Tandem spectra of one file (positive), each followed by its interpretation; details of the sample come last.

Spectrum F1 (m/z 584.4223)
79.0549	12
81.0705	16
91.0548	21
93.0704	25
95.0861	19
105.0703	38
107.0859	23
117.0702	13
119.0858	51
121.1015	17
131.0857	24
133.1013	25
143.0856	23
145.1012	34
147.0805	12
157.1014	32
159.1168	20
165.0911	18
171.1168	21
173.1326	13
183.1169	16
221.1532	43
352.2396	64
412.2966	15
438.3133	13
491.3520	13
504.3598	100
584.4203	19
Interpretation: Small ions: 173.1326 C13H17+, 171.1168 C13H15+, 159.1168 C12H15+, 157.1014 C12H13+, 145.1012 C11H13+, 143.0856 C11H11+, 133.1013 C10H13+, 131.0857 C10H11+, 121.1015 C9H13+, 119.0858 C9H11+, 117.0702 C9H9+, 107.0859 C8H11+, 105.0703 C8H9+, 95.0861 C7H11+, 93.0704 C7H9+, 91.0548 C7H7+, 81.0705 C6H9+, 79.0549 C6H7+. Commonly read as 91.0548 (benzyl or tropylium), though other structures fit. Ranked ion formulas (unconfirmed): C36H59NO3P+, score 0.10. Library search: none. Energy setting: 27.5.

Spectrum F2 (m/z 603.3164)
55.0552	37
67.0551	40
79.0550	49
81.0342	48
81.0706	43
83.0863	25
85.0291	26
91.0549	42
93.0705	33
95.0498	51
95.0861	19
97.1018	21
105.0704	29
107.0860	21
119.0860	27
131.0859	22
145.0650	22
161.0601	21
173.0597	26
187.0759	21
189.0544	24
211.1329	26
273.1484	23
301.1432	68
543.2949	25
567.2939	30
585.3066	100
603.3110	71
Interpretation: Mass differences fit H2O to 585.3066, C2H4O2 to 543.2949. Ranked ion formulas (unconfirmed): C33H47O10+, score 0.83. The first would be C33H46O10 as [M+H]+. Under C33H47O10+: fragment formulas: 585.3066 C33H45O9+, 567.2939 C33H43O8+, 543.2949 C31H43O8+, 301.1432 C18H21O4+, 273.1484 C17H21O3+, 211.1329 C12H19O3+, 189.0544 C11H9O3+, 187.0759 C12H11O2+, 173.0597 C11H9O2+, 161.0601 C10H9O2+, 145.0650 C10H9O+, 131.0859 C10H11+, 119.0860 C9H11+, 107.0860 C8H11+, 105.0704 C8H9+, 97.1018 C7H13+, 95.0861 C7H11+, 95.0498 C6H7O+, 93.0705 C7H9+, 91.0549 C7H7+, 85.0291 C4H5O2+, 83.0863 C6H11+, 81.0706 C6H9+, 81.0342 C5H5O+, 79.0550 C6H7+, 67.0551 C5H7+, 55.0552 C4H7+. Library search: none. Energy setting: 27.5.

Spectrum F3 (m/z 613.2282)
65.0394	2
78.0471	3
91.0549	4
115.0546	5	C9H7+
117.0702	9	C9H9+
119.0494	4	C8H7O+
123.0443	8	C7H7O2+
124.0520	2
137.0598	9	C8H9O2+
145.0649	14	C10H9O+
147.0442	5	C9H7O2+
151.0391	2
152.0467	3
153.0547	2
155.0604	6
167.0704	100	C9H11O3+
173.0599	25	C11H9O2+
181.0496	31	C9H9O4+
205.0863	5	C12H13O3+
233.0808	5	C13H13O4+
235.0965	5	C13H15O4+
271.0601	4	C15H11O5+
357.1327	3
385.1281	18	C21H21O7+
387.1439	8	C21H23O7+
417.1541	13	C22H25O8+ (loss of C10H12O4)
583.2178	4
613.2278	56	C32H37O12+ precursor
Interpretation: Best ion formula, uncertain: C32H37O12+. Likely class: Furanoid lignans. Energy setting: 27.5.

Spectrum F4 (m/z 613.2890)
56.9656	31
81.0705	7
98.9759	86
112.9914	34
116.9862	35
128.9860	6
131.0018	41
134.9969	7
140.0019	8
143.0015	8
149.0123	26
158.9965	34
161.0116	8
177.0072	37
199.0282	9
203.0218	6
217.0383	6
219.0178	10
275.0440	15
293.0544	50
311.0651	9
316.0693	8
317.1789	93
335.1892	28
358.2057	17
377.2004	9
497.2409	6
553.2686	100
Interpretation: Mass differences fit C2H4O2 to 553.2686. Small ions: 81.0705 C6H9+. Formula: undetermined. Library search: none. Energy setting: 27.5.

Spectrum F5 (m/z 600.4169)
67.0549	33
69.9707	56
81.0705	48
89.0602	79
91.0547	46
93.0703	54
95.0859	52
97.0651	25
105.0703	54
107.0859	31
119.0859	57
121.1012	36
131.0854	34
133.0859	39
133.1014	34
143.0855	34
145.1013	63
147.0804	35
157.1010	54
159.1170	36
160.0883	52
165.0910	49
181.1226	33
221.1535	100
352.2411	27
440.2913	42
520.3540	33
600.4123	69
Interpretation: Small ions: 159.1170 C12H15+, 157.1010 C12H13+, 145.1013 C11H13+, 143.0855 C11H11+, 133.1014 C10H13+, 131.0854 C10H11+, 121.1012 C9H13+, 119.0859 C9H11+, 107.0859 C8H11+, 105.0703 C8H9+, 97.0651 C6H9O+, 95.0859 C7H11+, 93.0703 C7H9+, 91.0547 C7H7+, 89.0602 C4H9O2+, 81.0705 C6H9+, 67.0549 C5H7+. Commonly read as 91.0547 (benzyl or tropylium), 89.0602 (polyethylene glycol unit), though other structures fit. Formula: undetermined. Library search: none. Energy setting: 27.5.

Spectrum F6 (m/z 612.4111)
55.0551	33	C4H7+
57.0345	29	C3H5O+
67.0551	90	C5H7+
69.0706	37	C5H9+
79.0549	80	C6H7+
81.0342	72	C5H5O+
81.0706	100	C6H9+
83.0499	26	C5H7O+
83.0863	42	C6H11+
85.0290	28	C4H5O2+
91.0548	84	C7H7+
93.0704	72	C7H9+
95.0498	40	C6H7O+
95.0862	40	C7H11+
105.0703	69	C8H9+
107.0861	38	C8H11+
119.0859	48	C9H11+
131.0856	34	C10H11+
133.1014	33	C10H13+
147.1171	30	C11H15+
193.1225	59	C12H17O2+
211.1331	91	C12H19O3+
267.1594	31	C15H23O4+
269.1749	35	C15H25O4+
275.2007	32	C18H27O2+
285.1696	73	C15H25O5+
461.2892	25
479.3010	91	C27H43O7+ (loss of C6H15NO2)
Interpretation: Best ion formula, uncertain: C33H58NO9+. Energy setting: 27.5.

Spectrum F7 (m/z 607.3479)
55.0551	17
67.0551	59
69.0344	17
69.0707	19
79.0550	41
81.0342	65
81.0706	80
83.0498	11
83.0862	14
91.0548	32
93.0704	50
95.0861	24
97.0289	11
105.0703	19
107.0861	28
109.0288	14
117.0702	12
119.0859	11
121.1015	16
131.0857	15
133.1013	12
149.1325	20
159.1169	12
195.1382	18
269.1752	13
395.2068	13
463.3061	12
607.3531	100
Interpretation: Ranked ion formulas (unconfirmed): C33H51O10+, score 0.87. The first would be C33H50O10 as [M+H]+. Under C33H51O10+: peaks explained: 463.3061 C27H43O6+, 395.2068 C21H31O7+, 269.1752 C15H25O4+, 195.1382 C12H19O2+, 159.1169 C12H15+, 149.1325 C11H17+, 133.1013 C10H13+, 131.0857 C10H11+, 121.1015 C9H13+, 119.0859 C9H11+, 117.0702 C9H9+, 109.0288 C6H5O2+, 107.0861 C8H11+, 105.0703 C8H9+, 97.0289 C5H5O2+, 95.0861 C7H11+, 93.0704 C7H9+, 91.0548 C7H7+, 83.0862 C6H11+, 83.0498 C5H7O+, 81.0706 C6H9+, 81.0342 C5H5O+, 79.0550 C6H7+, 69.0707 C5H9+, 69.0344 C4H5O+, 67.0551 C5H7+, 55.0551 C4H7+. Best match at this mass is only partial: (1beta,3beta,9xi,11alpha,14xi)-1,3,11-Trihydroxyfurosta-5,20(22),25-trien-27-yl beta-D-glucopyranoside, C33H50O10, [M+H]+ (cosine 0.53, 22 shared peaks). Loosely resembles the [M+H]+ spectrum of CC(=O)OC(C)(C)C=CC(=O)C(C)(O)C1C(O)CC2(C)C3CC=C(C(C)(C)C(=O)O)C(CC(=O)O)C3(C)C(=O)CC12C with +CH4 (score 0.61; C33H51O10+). Energy setting: 27.5.

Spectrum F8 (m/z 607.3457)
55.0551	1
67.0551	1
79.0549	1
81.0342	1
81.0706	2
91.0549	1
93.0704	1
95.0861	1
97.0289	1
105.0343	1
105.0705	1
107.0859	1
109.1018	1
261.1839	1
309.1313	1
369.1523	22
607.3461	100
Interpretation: Ranked ion formulas (unconfirmed): C31H52NaO10+, score 0.51. The first would be C31H52O10 as [M+Na]+. Under C31H52NaO10+: peaks explained: 369.1523 C16H26NaO8+, 93.0704 C7H9+, 91.0549 C7H7+, 81.0706 C6H9+, 81.0342 C5H5O+, 67.0551 C5H7+. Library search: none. Energy setting: 27.5.

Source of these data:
Organism listed for the study: Salix chienii
Mass spectrometer: Q Exactive
Data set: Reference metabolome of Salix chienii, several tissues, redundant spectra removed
